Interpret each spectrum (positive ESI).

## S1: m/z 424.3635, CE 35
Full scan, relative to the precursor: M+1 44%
big peaks	89.059 119.960 133.085 172.047 239.148 [C10H23O6+] 294.857 385.166 415.051
Interpretation: Likely Laureth-5, CCCCCCCCCCCCOCCOCCOCCOCCOCCO or a close isomer (C22H46O6, [M+NH4]+). This scan alone may not settle the call. Eluted at 0.4 min.
Ranked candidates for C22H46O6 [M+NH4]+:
  Laureth-5, CCCCCCCCCCCCOCCOCCOCCOCCOCCO: 0.44
  CCCCCCCCCCC(C)OCCOCCOCCOCCOCCO: 0.15
  CCCCCCCCCC(CC)OCCOCCOCCOCCOCCO: 0.08
  CCCCCCCC(CCCC)OCCOCCOCCOCCOCCO: 0.04
  not listed: 0.29

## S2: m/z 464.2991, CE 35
big peaks	89.059 133.085 447.404
mid-size peaks	80.047 133.091 195.122 [C8H19O5+] 219.265 292.856
Interpretation: Ion formula probably C26H42NO6+. This scan alone may not settle the call. The spectrum may be mixed. Eluted at 0.5 min.

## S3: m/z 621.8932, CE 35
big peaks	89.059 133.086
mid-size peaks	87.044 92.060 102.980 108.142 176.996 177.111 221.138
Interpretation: No annotation. The spectrum may be mixed. Eluted at 0.6 min.

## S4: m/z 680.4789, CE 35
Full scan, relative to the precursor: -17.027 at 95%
big peaks	89.059 439.204 495.266 [C30H40O4P+] 551.328 [C34H48O4P+] 607.391 663.453 [C42H64O4P+ (loss of NH3)]
mid-size peaks	87.044 133.085 177.111 227.846 327.078 383.141 [C22H24O4P+] 521.582 545.645
Interpretation: Tentatively Tris(2,4-di-tert-butylphenyl)phosphate, CC(C)(C)c1ccc(OP(=O)(Oc2ccc(C(C)(C)C)cc2C(C)(C)C)Oc2ccc(C(C)(C)C)cc2C(C)(C)C)c(C(C)(C)C)c1 (C42H63O4P, [M+NH4]+). Likely class: Organic phosphoric acids and derivatives. Eluted at 0.6 min.
Ranked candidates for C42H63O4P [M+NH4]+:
  Tris(2,4-di-tert-butylphenyl)phosphate, CC(C)(C)c1ccc(OP(=O)(Oc2ccc(C(C)(C)C)cc2C(C)(C)C)Oc2ccc(C(C)(C)C)cc2C(C)(C)C)c(C(C)(C)C)c1: 0.51
  not listed: 0.49

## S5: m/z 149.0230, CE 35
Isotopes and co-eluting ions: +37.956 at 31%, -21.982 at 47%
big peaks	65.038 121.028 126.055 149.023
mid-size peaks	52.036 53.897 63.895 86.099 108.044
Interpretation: Composition C8H5O3+; not identified further. May be an in-source fragment. Eluted at 0.6 min.

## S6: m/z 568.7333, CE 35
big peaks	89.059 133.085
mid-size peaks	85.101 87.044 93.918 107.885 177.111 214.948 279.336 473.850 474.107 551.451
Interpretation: Not annotated. The spectrum may be mixed. Eluted at 0.6 min.

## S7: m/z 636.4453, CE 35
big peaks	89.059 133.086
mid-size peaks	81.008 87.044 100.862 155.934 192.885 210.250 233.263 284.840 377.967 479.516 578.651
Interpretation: Unassigned. The spectrum may be mixed. Eluted at 0.6 min.

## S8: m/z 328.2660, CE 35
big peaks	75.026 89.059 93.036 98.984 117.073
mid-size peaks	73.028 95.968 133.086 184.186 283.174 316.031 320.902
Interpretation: No annotation. The spectrum may be mixed. Eluted at 0.6 min.

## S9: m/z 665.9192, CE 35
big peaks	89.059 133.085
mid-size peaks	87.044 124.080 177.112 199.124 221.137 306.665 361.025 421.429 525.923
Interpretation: Unassigned. The spectrum may be mixed. Eluted at 0.6 min.

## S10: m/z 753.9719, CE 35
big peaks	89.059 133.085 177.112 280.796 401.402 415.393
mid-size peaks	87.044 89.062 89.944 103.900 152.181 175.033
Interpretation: Not annotated. The spectrum may be mixed. Eluted at 0.6 min.

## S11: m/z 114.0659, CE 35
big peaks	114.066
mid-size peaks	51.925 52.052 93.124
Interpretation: Composition C4H8N3O+; not identified further. This scan alone may not settle the call. The spectrum may be mixed. Eluted at 0.7 min.

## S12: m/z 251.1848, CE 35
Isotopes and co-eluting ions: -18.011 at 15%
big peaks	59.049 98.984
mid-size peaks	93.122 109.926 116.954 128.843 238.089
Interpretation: Ion formula probably C12H27O5+. This scan alone may not settle the call. Much of the strong signal is not assigned to this ion. Eluted at 0.7 min.

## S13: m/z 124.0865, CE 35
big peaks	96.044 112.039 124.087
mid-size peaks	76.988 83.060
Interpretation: Ion formula probably C6H10N3+. This scan alone may not settle the call. The spectrum may be mixed. Eluted at 0.7 min.

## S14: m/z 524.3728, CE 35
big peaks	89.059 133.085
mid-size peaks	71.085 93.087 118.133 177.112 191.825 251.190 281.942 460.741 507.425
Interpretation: Not annotated. The spectrum may be mixed. Eluted at 0.7 min.

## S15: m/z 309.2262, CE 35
big peaks	59.049 [C3H7O+]
mid-size peaks	58.969 76.895 135.904 162.972 273.320
Interpretation: Likely formula C15H32O6 ([M+H]+, ion C15H33O6+). This scan alone may not settle the call. Eluted at 0.7 min.
Ranked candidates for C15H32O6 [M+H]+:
  PPG (5), CC(O)COC(C)COC(C)COC(C)COC(C)CO: 0.24
  not listed: 0.76

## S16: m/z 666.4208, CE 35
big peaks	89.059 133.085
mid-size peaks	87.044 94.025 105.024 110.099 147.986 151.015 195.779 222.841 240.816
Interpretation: Unknown. The spectrum may be mixed. Eluted at 0.7 min.

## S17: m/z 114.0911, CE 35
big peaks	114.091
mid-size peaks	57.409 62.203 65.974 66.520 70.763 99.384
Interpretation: Composition C6H12NO+; not identified further. This scan alone may not settle the call. Eluted at 0.8 min.

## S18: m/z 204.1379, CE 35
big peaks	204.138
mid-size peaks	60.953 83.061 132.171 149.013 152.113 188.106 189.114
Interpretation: Ion formula probably C13H18NO+. Eluted at 0.8 min.

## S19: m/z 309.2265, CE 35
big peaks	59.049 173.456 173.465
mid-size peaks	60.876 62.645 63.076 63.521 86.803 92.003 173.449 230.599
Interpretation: Ion formula probably C15H33O6+. Much of the strong signal is not assigned to this ion. Eluted at 0.8 min.

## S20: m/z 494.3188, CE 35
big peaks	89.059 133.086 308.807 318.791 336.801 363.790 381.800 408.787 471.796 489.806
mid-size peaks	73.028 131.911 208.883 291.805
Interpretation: No annotation. The spectrum may be mixed. Eluted at 0.8 min.

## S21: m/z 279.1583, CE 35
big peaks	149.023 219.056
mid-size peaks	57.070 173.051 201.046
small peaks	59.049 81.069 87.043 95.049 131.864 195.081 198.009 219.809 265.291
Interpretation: Composition C16H23O4+; not identified further. The spectrum may be mixed. Eluted at 0.8 min.

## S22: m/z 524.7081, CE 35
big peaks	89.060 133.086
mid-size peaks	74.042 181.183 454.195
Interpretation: Not annotated. The spectrum may be mixed. Eluted at 0.8 min.

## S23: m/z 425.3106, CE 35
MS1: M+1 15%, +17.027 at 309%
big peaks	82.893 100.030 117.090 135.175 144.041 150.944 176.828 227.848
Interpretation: Ion formula probably C21H45O8+. This scan alone may not settle the call. Much of the strong signal is not assigned to this ion. Eluted at 0.9 min.

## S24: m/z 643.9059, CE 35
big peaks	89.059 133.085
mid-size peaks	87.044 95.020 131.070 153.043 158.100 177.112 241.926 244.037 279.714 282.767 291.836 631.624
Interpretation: Unknown. The spectrum may be mixed. Eluted at 0.9 min.

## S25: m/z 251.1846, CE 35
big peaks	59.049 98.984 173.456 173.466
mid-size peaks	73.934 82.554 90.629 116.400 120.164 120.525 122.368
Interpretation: Ion formula probably C12H27O5+. This scan alone may not settle the call. Much of the strong signal is not assigned to this ion. The spectrum may be mixed. Eluted at 0.9 min.

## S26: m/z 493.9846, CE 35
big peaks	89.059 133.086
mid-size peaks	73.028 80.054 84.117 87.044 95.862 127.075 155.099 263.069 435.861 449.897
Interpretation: Not annotated. The spectrum may be mixed. Eluted at 0.9 min.

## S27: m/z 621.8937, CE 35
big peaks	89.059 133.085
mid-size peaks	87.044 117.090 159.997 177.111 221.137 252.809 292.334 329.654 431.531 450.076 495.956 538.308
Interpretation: No confident match or formula. The spectrum may be mixed. Eluted at 0.9 min.

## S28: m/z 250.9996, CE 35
big peaks	59.049 [C3H7O+] 98.984
mid-size peaks	59.944 65.066 88.002
Interpretation: Ion formula probably C6H14Cl2O4P+. The spectrum may be mixed. Eluted at 0.9 min.
Ranked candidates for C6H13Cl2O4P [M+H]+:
  Bis-(1-chloro-2-propyl) phosphate, CC(CCl)OP(=O)(O)OC(C)CCl: 0.41
  not listed: 0.59

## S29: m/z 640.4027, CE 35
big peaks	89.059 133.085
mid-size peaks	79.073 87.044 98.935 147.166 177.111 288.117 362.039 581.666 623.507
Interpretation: No confident match or formula. The spectrum may be mixed. Eluted at 1.0 min.

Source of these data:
Organism or sample type: Homo sapiens
MS platform: Obitrap ID-X Tribrid
Clinical group: deceased body donor
Method: HILIC, positive ESI, metabolomics
Time: 872 days post-mortem
Material: tibial bone
Decomposition stage: Skeletonised
Study: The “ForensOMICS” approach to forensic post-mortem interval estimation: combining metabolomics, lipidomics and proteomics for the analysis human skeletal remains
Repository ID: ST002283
